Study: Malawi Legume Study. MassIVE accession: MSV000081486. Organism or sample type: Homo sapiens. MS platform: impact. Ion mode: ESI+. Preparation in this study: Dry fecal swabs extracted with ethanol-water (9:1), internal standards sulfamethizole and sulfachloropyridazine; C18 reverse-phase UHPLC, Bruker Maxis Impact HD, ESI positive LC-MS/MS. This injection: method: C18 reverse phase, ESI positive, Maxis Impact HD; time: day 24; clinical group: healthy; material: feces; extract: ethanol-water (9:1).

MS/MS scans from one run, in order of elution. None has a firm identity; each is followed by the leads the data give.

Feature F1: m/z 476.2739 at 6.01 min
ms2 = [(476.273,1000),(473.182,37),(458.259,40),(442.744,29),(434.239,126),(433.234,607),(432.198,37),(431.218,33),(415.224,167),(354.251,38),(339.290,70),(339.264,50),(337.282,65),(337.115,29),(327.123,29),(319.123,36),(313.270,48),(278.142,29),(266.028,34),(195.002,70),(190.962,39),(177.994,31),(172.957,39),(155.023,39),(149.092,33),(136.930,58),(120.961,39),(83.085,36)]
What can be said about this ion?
Tentatively the lipid LPE 16:0 (C21H44NO7P, [M+Na]+). Estimated probability 0.51.
Assigned peaks: 476.273: C21H44NNaO7P+ precursor; 433.234: C19H39NaO7P+ loss of C2H5N; 431.218: C19H37NaO7P+ loss of C2H7N; 415.224: C19H37NaO6P+ loss of C2H7NO; 339.264: C17H40O4P+; 195.002: C3H9NaO6P+; 83.085: C6H11+

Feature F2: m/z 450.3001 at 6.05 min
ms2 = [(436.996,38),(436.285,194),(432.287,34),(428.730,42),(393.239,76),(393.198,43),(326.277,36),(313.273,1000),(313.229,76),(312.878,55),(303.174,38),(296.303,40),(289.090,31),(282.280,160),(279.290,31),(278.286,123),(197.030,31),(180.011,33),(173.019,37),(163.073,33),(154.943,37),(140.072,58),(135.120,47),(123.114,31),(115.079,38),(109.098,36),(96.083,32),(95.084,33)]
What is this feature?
Tentatively the lipid LPE O-17:2 (C22H44NO6P, [M+H]+). This scan alone may not settle the call. Estimated probability 0.65.
Assigned peaks: 436.285: C21H43NO6P+ loss of CH2; 393.239: C19H38O6P+ loss of C3H7N; 313.273: C19H37O3+; 282.280: C18H36NO+; 278.286: C19H36N+; 140.072: C7H10NO2+

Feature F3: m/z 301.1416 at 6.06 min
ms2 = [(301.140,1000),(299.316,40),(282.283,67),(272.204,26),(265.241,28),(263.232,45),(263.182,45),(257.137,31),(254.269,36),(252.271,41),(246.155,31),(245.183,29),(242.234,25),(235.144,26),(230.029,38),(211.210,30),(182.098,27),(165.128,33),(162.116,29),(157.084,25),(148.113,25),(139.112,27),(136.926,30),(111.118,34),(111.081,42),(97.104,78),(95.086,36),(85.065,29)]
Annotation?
Tentative composition C16H22NaO4+. This scan alone may not settle the call.

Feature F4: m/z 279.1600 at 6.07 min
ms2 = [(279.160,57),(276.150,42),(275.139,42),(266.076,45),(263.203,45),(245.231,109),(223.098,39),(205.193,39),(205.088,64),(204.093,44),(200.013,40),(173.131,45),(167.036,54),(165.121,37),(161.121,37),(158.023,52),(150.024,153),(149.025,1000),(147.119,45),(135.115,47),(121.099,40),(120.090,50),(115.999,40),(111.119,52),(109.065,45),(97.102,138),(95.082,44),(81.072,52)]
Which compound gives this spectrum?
Ion formula C16H23O4+; adduct and structure open. This scan alone may not settle the call. Some main peaks are unassigned, so the spectrum may be mixed.

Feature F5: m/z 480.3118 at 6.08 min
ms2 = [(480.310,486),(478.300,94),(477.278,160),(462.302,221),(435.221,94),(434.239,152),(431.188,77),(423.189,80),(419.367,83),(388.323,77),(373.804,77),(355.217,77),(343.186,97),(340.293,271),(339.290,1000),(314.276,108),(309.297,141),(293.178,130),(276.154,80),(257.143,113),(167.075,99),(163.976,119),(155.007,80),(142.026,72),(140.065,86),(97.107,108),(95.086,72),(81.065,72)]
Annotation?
Tentatively the lipid LPE 18:1 (C23H46NO7P, [M+H]+). Estimated probability 0.64.
Assigned peaks: 480.310: C23H47NO7P+ precursor; 343.186: C14H32O7P+; 339.290: C21H39O3+; 142.026: C2H9NO4P+; 95.086: C7H11+

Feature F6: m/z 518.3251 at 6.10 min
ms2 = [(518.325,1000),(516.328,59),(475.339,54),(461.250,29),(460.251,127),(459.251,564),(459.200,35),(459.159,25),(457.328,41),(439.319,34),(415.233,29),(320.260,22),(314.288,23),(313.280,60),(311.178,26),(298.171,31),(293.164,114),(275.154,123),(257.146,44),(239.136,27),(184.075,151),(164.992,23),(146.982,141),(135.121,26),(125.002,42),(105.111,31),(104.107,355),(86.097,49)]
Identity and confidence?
Probably LPC 16:0, C24H50NO7P, as [M+Na]+. Estimated probability 0.84.
Assigned peaks: 518.325: C24H50NNaO7P+ precursor; 459.251: C21H41NaO7P+ loss of C3H9N; 439.319: C22H48O6P+ loss of C2H2NNaO; 164.992: C2H7NaO5P+; 146.982: C2H5NaO4P+; 104.107: C5H14NO+; 86.097: C5H12N+

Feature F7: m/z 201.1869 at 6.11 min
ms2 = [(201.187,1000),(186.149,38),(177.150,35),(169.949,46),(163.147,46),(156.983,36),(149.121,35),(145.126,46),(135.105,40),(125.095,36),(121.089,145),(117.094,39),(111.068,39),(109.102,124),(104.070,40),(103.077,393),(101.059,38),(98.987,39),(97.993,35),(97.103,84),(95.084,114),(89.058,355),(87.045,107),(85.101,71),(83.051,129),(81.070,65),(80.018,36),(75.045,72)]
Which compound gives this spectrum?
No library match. Formula: undetermined. Low-mass fragments fit 97.103 C7H13+, 87.045 C4H7O2+, 75.045 C3H7O2+.

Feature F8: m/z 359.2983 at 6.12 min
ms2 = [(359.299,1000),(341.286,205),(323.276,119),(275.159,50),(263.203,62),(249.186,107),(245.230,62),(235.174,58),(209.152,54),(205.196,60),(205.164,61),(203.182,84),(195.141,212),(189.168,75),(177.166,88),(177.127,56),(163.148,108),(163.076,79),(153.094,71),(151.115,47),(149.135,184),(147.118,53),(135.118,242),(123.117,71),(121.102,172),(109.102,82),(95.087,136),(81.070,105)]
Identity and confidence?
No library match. Formula: undetermined. Mass differences fit H2O to 341.286, 2 H2O to 323.276. Low-mass fragments fit 147.118 C11H15+, 135.118 C10H15+, 123.117 C9H15+, 121.102 C9H13+, 109.102 C8H13+, 81.070 C6H9+.
